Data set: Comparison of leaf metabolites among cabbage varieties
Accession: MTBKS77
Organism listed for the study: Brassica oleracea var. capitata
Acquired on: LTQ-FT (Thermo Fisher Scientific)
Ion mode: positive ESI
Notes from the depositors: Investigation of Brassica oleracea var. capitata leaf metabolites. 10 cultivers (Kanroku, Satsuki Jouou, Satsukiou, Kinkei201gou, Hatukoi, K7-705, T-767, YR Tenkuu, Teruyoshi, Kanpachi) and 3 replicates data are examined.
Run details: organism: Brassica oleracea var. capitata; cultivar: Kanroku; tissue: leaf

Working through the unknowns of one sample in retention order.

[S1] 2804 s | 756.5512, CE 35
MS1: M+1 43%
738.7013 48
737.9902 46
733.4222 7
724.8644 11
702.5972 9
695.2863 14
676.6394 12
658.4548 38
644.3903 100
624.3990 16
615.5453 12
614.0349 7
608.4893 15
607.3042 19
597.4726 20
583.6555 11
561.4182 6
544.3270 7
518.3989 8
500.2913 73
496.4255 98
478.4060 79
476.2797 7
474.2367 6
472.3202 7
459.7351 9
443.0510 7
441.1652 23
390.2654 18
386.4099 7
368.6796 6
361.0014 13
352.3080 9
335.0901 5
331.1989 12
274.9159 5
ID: Ion formula probably C42H79NO8P+. This scan alone may not settle the call.

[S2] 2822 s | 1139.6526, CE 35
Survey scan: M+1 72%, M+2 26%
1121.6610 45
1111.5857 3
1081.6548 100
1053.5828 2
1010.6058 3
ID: [M+K]+ of C60H92N8O11; probably Aureobasidin A, CCC(C)C1NC(=O)C2CCCN2C(=O)C(Cc2ccccc2)N(C)C(=O)C(Cc2ccccc2)NC(=O)C(C(C)C)N(C)C(=O)C(C(C)CC)OC(=O)C(C(C)(C)O)N(C)C(=O)C(CC(C)C)NC(=O)C(C(C)C)N(C)C1=O or a near isomer. Another ion of the same compound would help confirm this.
Peaks:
- 1081.6548 = C58H90KN8O9+ (loss of C2H2O2)

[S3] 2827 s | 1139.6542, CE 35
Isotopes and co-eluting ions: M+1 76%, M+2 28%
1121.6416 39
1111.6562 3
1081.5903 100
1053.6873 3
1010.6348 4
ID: [M+K]+ of C60H92N8O11; a weak lead is Aureobasidin A, CCC(C)C1NC(=O)C2CCCN2C(=O)C(Cc2ccccc2)N(C)C(=O)C(Cc2ccccc2)NC(=O)C(C(C)C)N(C)C(=O)C(C(C)CC)OC(=O)C(C(C)(C)O)N(C)C(=O)C(CC(C)C)NC(=O)C(C(C)C)N(C)C1=O or something close to it. Another ion of the same compound would help confirm this.
Peaks:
- 1121.6416 = C60H90KN8O10+ (loss of H2O)
- 1081.5903 = C58H86KN6O11+ (loss of C2H6N2)

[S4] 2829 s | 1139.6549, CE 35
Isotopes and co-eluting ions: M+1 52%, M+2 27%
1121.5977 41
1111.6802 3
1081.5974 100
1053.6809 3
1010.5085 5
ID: [M+K]+ of C60H92N8O11; a weak lead is Aureobasidin A, CCC(C)C1NC(=O)C2CCCN2C(=O)C(Cc2ccccc2)N(C)C(=O)C(Cc2ccccc2)NC(=O)C(C(C)C)N(C)C(=O)C(C(C)CC)OC(=O)C(C(C)(C)O)N(C)C(=O)C(CC(C)C)NC(=O)C(C(C)C)N(C)C1=O or something close to it. Another ion of the same compound would help confirm this.
Peaks:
- 1081.5974 = C58H86KN6O11+ (loss of C2H6N2)
- 1010.5085 = C52H73KN7O11+

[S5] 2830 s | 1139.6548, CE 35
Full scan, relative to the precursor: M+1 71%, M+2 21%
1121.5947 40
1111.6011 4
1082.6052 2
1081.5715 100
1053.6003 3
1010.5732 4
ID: [M+K]+ of C60H92N8O11; a weak lead is Aureobasidin A, CCC(C)C1NC(=O)C2CCCN2C(=O)C(Cc2ccccc2)N(C)C(=O)C(Cc2ccccc2)NC(=O)C(C(C)C)N(C)C(=O)C(C(C)CC)OC(=O)C(C(C)(C)O)N(C)C(=O)C(CC(C)C)NC(=O)C(C(C)C)N(C)C1=O or something close to it. Another ion of the same compound would help confirm this.
Peaks:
- 1081.5715 = C56H82KN8O11+ (loss of C4H10)

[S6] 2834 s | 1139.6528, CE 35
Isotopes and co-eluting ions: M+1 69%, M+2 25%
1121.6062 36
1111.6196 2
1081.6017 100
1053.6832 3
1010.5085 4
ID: [M+K]+ of C60H92N8O11; a weak lead is Aureobasidin A, CCC(C)C1NC(=O)C2CCCN2C(=O)C(Cc2ccccc2)N(C)C(=O)C(Cc2ccccc2)NC(=O)C(C(C)C)N(C)C(=O)C(C(C)CC)OC(=O)C(C(C)(C)O)N(C)C(=O)C(CC(C)C)NC(=O)C(C(C)C)N(C)C1=O or something close to it. Another ion of the same compound would help confirm this.

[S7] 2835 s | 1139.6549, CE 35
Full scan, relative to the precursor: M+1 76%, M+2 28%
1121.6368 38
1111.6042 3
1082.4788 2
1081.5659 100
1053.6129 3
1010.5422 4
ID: [M+K]+ of C60H92N8O11; a weak lead is Aureobasidin A, CCC(C)C1NC(=O)C2CCCN2C(=O)C(Cc2ccccc2)N(C)C(=O)C(Cc2ccccc2)NC(=O)C(C(C)C)N(C)C(=O)C(C(C)CC)OC(=O)C(C(C)(C)O)N(C)C(=O)C(CC(C)C)NC(=O)C(C(C)C)N(C)C1=O or something close to it. Another ion of the same compound would help confirm this.
Peaks:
- 1121.6368 = C60H90KN8O10+ (loss of H2O)
- 1081.5659 = C56H82KN8O11+ (loss of C4H10)

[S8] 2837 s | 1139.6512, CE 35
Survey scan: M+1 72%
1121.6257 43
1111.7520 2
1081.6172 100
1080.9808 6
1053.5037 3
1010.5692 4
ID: Ion formula probably C60H92KN8O11+. Another ion of the same compound would help confirm this.

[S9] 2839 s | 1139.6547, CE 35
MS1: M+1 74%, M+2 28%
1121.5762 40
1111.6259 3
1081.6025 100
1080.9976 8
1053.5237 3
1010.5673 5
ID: [M+K]+ of C60H92N8O11; a weak lead is Aureobasidin A, CCC(C)C1NC(=O)C2CCCN2C(=O)C(Cc2ccccc2)N(C)C(=O)C(Cc2ccccc2)NC(=O)C(C(C)C)N(C)C(=O)C(C(C)CC)OC(=O)C(C(C)(C)O)N(C)C(=O)C(CC(C)C)NC(=O)C(C(C)C)N(C)C1=O or something close to it. Another ion of the same compound would help confirm this.

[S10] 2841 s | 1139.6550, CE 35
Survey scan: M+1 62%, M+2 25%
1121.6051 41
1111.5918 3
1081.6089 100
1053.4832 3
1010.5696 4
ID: [M+K]+ of C60H92N8O11; a weak lead is Aureobasidin A, CCC(C)C1NC(=O)C2CCCN2C(=O)C(Cc2ccccc2)N(C)C(=O)C(Cc2ccccc2)NC(=O)C(C(C)C)N(C)C(=O)C(C(C)CC)OC(=O)C(C(C)(C)O)N(C)C(=O)C(CC(C)C)NC(=O)C(C(C)C)N(C)C1=O or something close to it. Another ion of the same compound would help confirm this.

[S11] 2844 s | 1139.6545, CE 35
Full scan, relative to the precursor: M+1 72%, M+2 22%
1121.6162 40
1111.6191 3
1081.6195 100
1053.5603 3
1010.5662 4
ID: Ion formula probably C60H92KN8O11+. Another ion of the same compound would help confirm this.

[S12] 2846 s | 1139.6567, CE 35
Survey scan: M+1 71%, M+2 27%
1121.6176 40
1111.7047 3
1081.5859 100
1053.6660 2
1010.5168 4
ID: [M+K]+ of C60H92N8O11; probably Aureobasidin A, CCC(C)C1NC(=O)C2CCCN2C(=O)C(Cc2ccccc2)N(C)C(=O)C(Cc2ccccc2)NC(=O)C(C(C)C)N(C)C(=O)C(C(C)CC)OC(=O)C(C(C)(C)O)N(C)C(=O)C(CC(C)C)NC(=O)C(C(C)C)N(C)C1=O or a near isomer. Another ion of the same compound would help confirm this.
Peaks:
- 1010.5168 = C54H77KN5O11+

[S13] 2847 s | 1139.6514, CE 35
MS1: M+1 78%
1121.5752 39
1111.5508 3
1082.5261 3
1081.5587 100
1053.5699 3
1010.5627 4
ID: Ion formula C60H92KN8O11+; adduct and structure open. Another ion of the same compound would help confirm this. Much of the strong signal is not assigned to this ion.

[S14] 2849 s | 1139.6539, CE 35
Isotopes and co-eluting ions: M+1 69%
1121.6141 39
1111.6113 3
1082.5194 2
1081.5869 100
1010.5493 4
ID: [M+K]+ of C60H92N8O11; a weak lead is Aureobasidin A, CCC(C)C1NC(=O)C2CCCN2C(=O)C(Cc2ccccc2)N(C)C(=O)C(Cc2ccccc2)NC(=O)C(C(C)C)N(C)C(=O)C(C(C)CC)OC(=O)C(C(C)(C)O)N(C)C(=O)C(CC(C)C)NC(=O)C(C(C)C)N(C)C1=O or something close to it. Another ion of the same compound would help confirm this.

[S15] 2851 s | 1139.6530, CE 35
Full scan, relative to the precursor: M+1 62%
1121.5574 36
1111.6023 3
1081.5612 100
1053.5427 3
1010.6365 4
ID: Ion formula probably C60H92KN8O11+. Another ion of the same compound would help confirm this. Much of the strong signal is not assigned to this ion.

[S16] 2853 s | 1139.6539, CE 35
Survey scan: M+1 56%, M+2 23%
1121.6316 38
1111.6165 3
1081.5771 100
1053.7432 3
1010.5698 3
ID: [M+K]+ of C60H92N8O11; probably Aureobasidin A, CCC(C)C1NC(=O)C2CCCN2C(=O)C(Cc2ccccc2)N(C)C(=O)C(Cc2ccccc2)NC(=O)C(C(C)C)N(C)C(=O)C(C(C)CC)OC(=O)C(C(C)(C)O)N(C)C(=O)C(CC(C)C)NC(=O)C(C(C)C)N(C)C1=O or a near isomer. Another ion of the same compound would help confirm this.
Peaks:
- 1121.6316 = C60H90KN8O10+ (loss of H2O)
- 1081.5771 = C56H82KN8O11+ (loss of C4H10)
